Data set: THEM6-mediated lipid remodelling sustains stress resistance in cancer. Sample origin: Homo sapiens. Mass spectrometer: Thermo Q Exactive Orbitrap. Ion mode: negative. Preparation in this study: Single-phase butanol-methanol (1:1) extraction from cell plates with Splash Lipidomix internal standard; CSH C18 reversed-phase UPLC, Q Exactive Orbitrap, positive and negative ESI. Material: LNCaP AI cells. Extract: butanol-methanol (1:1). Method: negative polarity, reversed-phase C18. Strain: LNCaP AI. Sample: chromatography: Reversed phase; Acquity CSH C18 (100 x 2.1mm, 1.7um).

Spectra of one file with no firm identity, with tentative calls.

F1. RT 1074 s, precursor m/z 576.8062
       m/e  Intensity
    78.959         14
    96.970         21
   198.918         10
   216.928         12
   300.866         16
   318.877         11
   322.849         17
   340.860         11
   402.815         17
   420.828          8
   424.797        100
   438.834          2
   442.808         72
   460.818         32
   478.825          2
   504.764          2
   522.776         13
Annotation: Likely inorganic or metal-containing ion.

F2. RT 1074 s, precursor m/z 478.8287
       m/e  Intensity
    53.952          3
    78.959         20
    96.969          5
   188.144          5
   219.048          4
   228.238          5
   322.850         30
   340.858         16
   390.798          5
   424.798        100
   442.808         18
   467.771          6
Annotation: Likely inorganic or metal-containing ion.

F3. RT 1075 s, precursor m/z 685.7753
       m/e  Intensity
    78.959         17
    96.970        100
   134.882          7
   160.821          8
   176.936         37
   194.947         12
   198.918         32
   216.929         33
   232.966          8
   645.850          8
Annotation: Likely inorganic or metal-containing ion.

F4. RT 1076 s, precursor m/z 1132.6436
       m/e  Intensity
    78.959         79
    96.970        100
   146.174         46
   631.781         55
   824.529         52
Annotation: C53H99NO22P-; most likely C53H100NO22P as [M-H]-. No structure assigned.
Peak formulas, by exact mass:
  78.959 = O3P-
  96.970 = H2O4P-
  824.529 = C41H79NO13P-
Possible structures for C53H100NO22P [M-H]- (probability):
  CCCCCCCCCCCCCCCC(=O)NC(COC(=O)CCCCCCCCCCCCCCC)COP(=O)(O)OC1C(OC2OC(CO)C(O)C(O)C2O)C(O)C(O)C(O)C1OC1OC(CO)C(O)C(O)C1O: 43%
  CCCCCCCCCCCCCCCC(=O)OCC(COP(=O)(O)OC1C(O)C(O)C(O)C(O)C1OC1OC(CO)C(OC2OC(CO)C(O)C(O)C2O)C(O)C1N)OC(=O)CCCCCCCCCCCCCCC: 6%
  none of these: 51%

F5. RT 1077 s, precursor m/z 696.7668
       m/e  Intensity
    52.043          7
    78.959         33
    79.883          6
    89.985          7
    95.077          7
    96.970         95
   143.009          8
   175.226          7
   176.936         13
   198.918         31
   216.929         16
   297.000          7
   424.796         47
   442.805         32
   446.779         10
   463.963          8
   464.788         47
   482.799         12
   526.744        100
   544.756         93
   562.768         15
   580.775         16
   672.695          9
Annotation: Likely inorganic or metal-containing ion.

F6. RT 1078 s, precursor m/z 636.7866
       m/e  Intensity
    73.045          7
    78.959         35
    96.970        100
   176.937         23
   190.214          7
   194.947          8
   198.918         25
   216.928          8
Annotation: Likely inorganic or metal-containing ion.

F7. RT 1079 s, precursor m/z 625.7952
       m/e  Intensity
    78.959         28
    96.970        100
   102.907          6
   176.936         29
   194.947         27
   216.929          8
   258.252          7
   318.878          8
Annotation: Likely inorganic or metal-containing ion.

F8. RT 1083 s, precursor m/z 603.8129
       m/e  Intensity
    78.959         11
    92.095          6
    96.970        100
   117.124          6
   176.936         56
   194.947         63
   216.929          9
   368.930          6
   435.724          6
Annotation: Likely inorganic or metal-containing ion.

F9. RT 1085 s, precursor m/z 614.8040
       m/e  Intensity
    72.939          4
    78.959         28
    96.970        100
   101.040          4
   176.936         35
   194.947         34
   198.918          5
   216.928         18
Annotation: Likely inorganic or metal-containing ion.

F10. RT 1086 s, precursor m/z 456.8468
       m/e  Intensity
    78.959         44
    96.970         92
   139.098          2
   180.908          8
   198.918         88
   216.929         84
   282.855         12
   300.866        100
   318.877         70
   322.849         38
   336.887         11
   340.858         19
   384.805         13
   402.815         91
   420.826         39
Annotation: Likely inorganic or metal-containing ion.

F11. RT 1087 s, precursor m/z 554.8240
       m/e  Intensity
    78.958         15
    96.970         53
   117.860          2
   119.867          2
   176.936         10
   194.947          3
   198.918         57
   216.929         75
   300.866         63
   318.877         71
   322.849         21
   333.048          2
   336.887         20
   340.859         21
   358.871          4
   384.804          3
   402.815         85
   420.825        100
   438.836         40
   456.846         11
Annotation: Likely inorganic or metal-containing ion.

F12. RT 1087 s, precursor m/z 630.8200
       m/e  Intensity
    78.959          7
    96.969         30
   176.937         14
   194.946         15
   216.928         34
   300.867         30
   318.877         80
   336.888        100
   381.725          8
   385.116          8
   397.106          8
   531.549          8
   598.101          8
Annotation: Likely inorganic or metal-containing ion.

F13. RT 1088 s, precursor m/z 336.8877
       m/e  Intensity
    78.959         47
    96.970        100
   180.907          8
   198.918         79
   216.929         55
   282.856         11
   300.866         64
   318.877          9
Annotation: Likely inorganic or metal-containing ion.

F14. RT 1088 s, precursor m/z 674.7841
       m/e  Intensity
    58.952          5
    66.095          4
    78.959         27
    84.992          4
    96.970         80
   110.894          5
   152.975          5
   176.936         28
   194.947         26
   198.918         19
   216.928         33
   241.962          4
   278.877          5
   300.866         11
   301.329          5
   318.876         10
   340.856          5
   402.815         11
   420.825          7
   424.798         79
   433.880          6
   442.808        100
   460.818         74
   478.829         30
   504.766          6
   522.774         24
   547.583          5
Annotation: Likely inorganic or metal-containing ion.

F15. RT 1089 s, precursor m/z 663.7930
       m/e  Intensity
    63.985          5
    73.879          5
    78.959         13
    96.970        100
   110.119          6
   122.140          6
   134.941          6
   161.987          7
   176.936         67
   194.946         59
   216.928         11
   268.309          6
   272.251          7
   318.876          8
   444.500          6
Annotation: Likely inorganic or metal-containing ion.

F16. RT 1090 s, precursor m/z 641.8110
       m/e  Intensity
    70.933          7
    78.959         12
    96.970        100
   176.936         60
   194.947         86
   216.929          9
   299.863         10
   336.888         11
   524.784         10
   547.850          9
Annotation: Likely inorganic or metal-containing ion.

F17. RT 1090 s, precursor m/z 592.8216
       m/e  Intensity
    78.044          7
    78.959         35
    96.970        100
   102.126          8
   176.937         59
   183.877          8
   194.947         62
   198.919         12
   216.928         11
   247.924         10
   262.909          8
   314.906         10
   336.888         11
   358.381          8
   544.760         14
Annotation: Likely inorganic or metal-containing ion.

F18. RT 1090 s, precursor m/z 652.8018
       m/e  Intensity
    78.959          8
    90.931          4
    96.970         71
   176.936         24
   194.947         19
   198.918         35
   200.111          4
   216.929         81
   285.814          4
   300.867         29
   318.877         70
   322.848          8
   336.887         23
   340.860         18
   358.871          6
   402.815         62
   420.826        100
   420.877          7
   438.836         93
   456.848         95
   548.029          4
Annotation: Likely inorganic or metal-containing ion.

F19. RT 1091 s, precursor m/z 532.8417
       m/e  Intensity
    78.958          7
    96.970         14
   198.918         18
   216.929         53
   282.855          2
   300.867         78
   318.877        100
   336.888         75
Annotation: Likely inorganic or metal-containing ion.
